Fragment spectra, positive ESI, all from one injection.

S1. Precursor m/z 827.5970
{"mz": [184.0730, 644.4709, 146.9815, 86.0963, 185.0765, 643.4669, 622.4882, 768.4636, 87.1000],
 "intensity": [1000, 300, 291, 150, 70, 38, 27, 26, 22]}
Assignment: Probably PC 38:4;O, C46H84NO9P, as [M+H]+. What was isolated is the M+1 isotope of that ion. (p = 0.72) The spectrum may be mixed. Observed at 13.3 min. Collision energy 27.5.

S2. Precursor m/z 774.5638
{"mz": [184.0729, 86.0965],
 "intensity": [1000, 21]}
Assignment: Likely formula C42H80NO9P ([M+H]+, ion C42H81NO9P+). Likely class: Glycerophospholipids. (p = 0.85). Observed at 13.7 min. Collision energy 27.5.

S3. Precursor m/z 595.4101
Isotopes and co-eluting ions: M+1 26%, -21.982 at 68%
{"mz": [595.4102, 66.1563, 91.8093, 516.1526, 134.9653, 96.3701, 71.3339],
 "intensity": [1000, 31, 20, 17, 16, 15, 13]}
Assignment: Composition C31H60N2NaO5S+; not identified further. Another ion of the same compound would help confirm this. Observed at 13.3 min. Collision energy 27.5.

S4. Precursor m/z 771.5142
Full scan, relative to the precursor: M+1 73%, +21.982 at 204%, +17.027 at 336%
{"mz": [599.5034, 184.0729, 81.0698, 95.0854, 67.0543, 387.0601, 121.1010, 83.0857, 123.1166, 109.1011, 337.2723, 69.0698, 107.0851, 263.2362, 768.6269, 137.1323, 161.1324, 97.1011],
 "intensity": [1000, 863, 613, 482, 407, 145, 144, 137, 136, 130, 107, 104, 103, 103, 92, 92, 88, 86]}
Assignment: Small ions: 161.1324 C12H17+, 137.1323 C10H17+, 123.1166 C9H15+, 121.1010 C9H13+, 109.1011 C8H13+, 107.0851 C8H11+, 97.1011 C7H13+, 95.0854 C7H11+, 83.0857 C6H11+, 81.0698 C6H9+, 69.0698 C5H9+, 67.0543 C5H7+. Observed at 13.7 min. Collision energy 27.5.

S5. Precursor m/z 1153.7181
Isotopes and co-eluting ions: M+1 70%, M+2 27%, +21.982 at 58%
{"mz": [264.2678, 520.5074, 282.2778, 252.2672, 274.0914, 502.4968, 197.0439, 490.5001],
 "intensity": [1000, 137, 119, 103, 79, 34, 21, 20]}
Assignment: [M+H]+ of C57H104N2O21; a weak lead is GM3 d18:1/16:0, CCCCCCCCCCCCCC=CC(O)C(COC1OC(CO)C(OC2OC(CO)C(O)C(OC3(C(=O)O)CC(O)C(NC(C)=O)C(C(O)C(O)CO)O3)C2O)C(O)C1O)NC(=O)CCCCCCCCCCCCCCC or something close to it. Likely class: Sphingolipids. (p = 0.64). Observed at 13.4 min. Collision energy 27.5.
Possible structures for C57H104N2O21 [M+H]+ (probability): GM3 d18:1/16:0, CCCCCCCCCCCCCC=CC(O)C(COC1OC(CO)C(OC2OC(CO)C(O)C(OC3(C(=O)O)CC(O)C(NC(C)=O)C(C(O)C(O)CO)O3)C2O)C(O)C1O)NC(=O)CCCCCCCCCCCCCCC, p=0.64; other, p=0.36
Peaks: 264.2678 C18H34N+; 274.0914 C11H16NO7+; 282.2778 C18H36NO+

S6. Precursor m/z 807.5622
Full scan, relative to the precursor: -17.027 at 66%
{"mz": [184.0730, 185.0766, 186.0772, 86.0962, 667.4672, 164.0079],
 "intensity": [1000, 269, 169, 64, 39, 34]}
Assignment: Ion formula probably C45H80N2O8P+. Observed at 13.4 min. Collision energy 27.5.
Peaks: 86.0962 C5H12N+

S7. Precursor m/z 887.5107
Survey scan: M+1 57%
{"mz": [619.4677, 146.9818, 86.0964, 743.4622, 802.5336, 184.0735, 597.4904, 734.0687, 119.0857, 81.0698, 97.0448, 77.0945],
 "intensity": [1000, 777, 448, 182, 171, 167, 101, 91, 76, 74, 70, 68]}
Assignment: Small ions: 119.0857 C9H11+, 86.0964 C5H12N+, 81.0698 C6H9+. Observed at 13.7 min. Collision energy 27.5.

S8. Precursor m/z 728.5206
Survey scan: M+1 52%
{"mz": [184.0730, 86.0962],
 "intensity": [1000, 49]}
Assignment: Likely formula C40H74NO8P ([M+H]+, ion C40H75NO8P+). Likely class: Glycerophospholipids. (p = 0.87). Observed at 13.7 min. Collision energy 27.5.
Peaks: 86.0962 C5H12N+

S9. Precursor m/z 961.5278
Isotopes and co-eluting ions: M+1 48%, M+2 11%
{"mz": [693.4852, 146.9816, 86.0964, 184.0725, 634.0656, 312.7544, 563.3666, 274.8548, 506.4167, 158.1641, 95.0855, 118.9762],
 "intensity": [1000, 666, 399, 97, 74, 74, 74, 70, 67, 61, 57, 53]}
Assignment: Small ions: 95.0855 C7H11+, 86.0964 C5H12N+. Observed at 13.6 min. Collision energy 27.5.

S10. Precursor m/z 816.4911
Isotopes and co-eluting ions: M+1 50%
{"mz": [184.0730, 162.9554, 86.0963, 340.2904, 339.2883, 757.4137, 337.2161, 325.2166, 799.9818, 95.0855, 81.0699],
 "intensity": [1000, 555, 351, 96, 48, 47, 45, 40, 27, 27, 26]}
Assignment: Ion formula probably C44H76KNO8P+. Another ion of the same compound would help confirm this. (p = 0.82). Observed at 13.7 min. Collision energy 27.5.
Peaks: 86.0963 C5H12N+; 162.9554 C2H5KO4P+; 337.2161 C23H29O2+; 339.2883 C21H39O3+

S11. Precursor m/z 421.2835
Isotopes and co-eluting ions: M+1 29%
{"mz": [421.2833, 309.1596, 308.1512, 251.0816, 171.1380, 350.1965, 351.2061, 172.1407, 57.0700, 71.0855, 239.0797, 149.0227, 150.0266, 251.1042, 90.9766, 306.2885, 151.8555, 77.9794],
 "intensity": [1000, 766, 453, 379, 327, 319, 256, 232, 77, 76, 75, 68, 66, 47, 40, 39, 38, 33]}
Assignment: Likely formula C27H36N2O2 ([M+H]+, ion C27H37N2O2+). (p = 0.75). Observed at 13.7 min. Collision energy 27.5.
Possible structures for C27H36N2O2 [M+H]+ (probability): CCCCCCCCNc1ccc(NCCCCC)c2c1C(=O)c1ccccc1C2=O (in silico), p=0.16; CCCCC(CC)CNc1ccc(NCCC(C)C)c2c1C(=O)c1ccccc1C2=O, p=0.12; other, p=0.72
Peaks: 57.0700 C4H9+; 71.0855 C5H11+; 171.1380 C10H19O2+; 251.0816 C15H11N2O2+; 308.1512 C19H20N2O2+•; 309.1596 C19H21N2O2+; 351.2061 C22H27N2O2+ loss of C5H10; 421.2833 C27H37N2O2+ precursor

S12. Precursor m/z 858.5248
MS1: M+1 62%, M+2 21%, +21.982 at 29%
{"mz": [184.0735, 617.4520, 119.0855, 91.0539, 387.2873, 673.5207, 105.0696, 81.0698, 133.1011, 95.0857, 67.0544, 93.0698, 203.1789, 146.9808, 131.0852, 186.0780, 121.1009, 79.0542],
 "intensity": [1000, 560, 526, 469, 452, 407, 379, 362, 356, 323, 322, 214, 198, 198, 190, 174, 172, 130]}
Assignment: Tentatively the lipid PS 42:9 (C48H76NO10P, [M+H]+). (p = 0.56). Observed at 13.6 min. Collision energy 27.5.
Peaks: 67.0544 C5H7+; 79.0542 C6H7+; 81.0698 C6H9+; 91.0539 C7H7+; 93.0698 C7H9+; 95.0857 C7H11+; 105.0696 C8H9+; 119.0855 C9H11+; 121.1009 C9H13+; 131.0852 C10H11+; 133.1011 C10H13+; 203.1789 C15H23+; 387.2873 C25H39O3+; 617.4520 C34H66O7P+; 673.5207 C45H69O4+

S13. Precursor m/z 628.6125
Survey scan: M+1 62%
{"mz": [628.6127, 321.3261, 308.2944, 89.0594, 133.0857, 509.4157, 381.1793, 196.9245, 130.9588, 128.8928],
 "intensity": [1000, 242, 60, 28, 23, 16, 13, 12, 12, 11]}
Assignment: [M]+ of C41H78N3O; a weak lead is CCCCCCCCC=CCCCCCCCC(=O)NCC[N+]1(C)CCN=C1CCCCCCCC=CCCCCCCCC or something close to it. A better scan would help confirm this. (p = 0.59). Observed at 13.7 min. Collision energy 27.5.
Possible structures for C41H78N3O [M]+ (probability): CCCCCCCCC=CCCCCCCCC(=O)NCC[N+]1(C)CCN=C1CCCCCCCC=CCCCCCCCC, p=0.59; other, p=0.41
Peaks: 308.2944 C20H38NO+; 321.3261 C21H41N2+; 628.6127 C41H78N3O+ precursor

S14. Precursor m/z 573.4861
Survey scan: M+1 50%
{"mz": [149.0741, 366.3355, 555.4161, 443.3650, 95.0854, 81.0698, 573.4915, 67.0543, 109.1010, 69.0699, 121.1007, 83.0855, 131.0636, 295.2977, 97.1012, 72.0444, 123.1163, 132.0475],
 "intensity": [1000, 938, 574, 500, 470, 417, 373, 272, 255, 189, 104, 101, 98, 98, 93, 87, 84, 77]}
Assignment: Small ions: 123.1163 C9H15+, 121.1007 C9H13+, 109.1010 C8H13+, 97.1012 C7H13+, 95.0854 C7H11+, 83.0855 C6H11+, 81.0698 C6H9+, 72.0444 C3H6NO+, 69.0699 C5H9+, 67.0543 C5H7+. Observed at 13.3 min. Collision energy 27.5.

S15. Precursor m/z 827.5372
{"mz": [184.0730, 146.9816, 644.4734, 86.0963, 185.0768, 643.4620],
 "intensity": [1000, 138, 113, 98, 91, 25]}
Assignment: Ion formula probably C46H78NNaO8P+. What was isolated is the M+1 isotope of that ion. (p = 0.76) The spectrum may be mixed. Observed at 13.5 min. Collision energy 27.5.

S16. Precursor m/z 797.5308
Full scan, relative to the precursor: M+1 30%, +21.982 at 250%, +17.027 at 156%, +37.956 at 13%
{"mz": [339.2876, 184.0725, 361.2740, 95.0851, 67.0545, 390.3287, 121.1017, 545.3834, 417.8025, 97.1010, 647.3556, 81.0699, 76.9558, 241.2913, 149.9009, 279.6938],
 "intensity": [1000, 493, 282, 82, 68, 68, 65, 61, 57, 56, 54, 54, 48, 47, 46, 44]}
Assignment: Small ions: 97.1010 C7H13+, 95.0851 C7H11+, 81.0699 C6H9+, 67.0545 C5H7+. Observed at 13.7 min. Collision energy 27.5.

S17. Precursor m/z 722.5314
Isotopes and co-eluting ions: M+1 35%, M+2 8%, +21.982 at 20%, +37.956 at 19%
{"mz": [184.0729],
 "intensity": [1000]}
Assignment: Ion formula probably C38H77NO9P+. (p = 0.64). Observed at 13.3 min. Collision energy 27.5.

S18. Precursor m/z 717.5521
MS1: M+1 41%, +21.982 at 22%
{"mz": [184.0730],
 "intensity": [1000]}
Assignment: Ion formula probably C39H78N2O7P+. Observed at 13.5 min. Collision energy 27.5.

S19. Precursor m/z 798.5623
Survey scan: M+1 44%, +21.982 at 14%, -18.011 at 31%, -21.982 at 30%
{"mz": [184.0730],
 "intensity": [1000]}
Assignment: Likely formula C44H80NO9P ([M+H]+, ion C44H81NO9P+). Likely class: Glycerophospholipids. (p = 0.87). Observed at 13.3 min. Collision energy 27.5.

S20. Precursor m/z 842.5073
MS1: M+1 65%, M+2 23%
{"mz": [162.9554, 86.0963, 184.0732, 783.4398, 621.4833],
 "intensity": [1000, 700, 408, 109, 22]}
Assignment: Probably PC 38:7, C46H78NO8P, as [M+K]+. Another ion of the same compound would help confirm this. (p = 0.83). Observed at 13.8 min. Collision energy 27.5.
Peaks: 86.0963 C5H12N+; 162.9554 C2H5KO4P+

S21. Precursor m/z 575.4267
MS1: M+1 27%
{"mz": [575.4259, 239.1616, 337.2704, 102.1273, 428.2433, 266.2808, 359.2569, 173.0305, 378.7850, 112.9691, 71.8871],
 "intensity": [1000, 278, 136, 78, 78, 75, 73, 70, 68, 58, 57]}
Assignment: Small ions: 102.1273 C6H16N+. Observed at 13.5 min. Collision energy 27.5.

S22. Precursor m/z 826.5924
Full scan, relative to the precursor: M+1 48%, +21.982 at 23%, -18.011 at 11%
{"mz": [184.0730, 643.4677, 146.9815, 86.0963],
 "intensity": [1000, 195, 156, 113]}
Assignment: Probably PC 38:4;O, C46H84NO9P, as [M+H]+. (p = 0.77). Observed at 13.6 min. Collision energy 27.5.
Peaks: 86.0963 C5H12N+; 643.4677 C36H68O7P+

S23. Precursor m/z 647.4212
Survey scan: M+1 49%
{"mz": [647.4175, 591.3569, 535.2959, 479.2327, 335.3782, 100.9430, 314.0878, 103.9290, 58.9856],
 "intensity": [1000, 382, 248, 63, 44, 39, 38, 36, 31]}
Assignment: Candidate ion formulas, none certain: C30H63O14+ (score 0.24, explains 58%). Observed at 13.5 min. Collision energy 27.5.

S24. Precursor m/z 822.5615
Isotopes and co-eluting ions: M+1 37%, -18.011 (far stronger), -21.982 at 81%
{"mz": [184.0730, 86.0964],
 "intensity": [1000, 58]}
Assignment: Likely formula C46H80NO9P ([M+H]+, ion C46H81NO9P+). Likely class: Glycerophospholipids. (p = 0.89). Observed at 13.6 min. Collision energy 27.5.
Peaks: 86.0964 C5H12N+

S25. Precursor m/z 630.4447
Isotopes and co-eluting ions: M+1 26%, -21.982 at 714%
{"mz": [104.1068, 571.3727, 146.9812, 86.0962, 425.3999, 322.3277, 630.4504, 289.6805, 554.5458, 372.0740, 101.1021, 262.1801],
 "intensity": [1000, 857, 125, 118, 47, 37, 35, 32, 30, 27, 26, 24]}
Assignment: Tentatively the lipid LPC 24:0 (C32H66NO7P, [M+Na]+). (p = 0.56). Observed at 13.7 min. Collision energy 27.5.
Peaks: 86.0962 C5H12N+; 104.1068 C5H14NO+; 146.9812 C2H5NaO4P+; 425.3999 C27H53O3+; 571.3727 C29H57NaO7P+ loss of C3H9N; 630.4504 C32H66NNaO7P+ precursor

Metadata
Acquired on: Thermo Q Exactive Orbitrap
Method: positive mode
Run type: pooled QC
This injection: treatment: Control Diet; chromatography: Reversed phase; Imtakt Cadenza CD-C18 (150 x 2.1mm, 3um); sample source: Heart; material: Heart
Data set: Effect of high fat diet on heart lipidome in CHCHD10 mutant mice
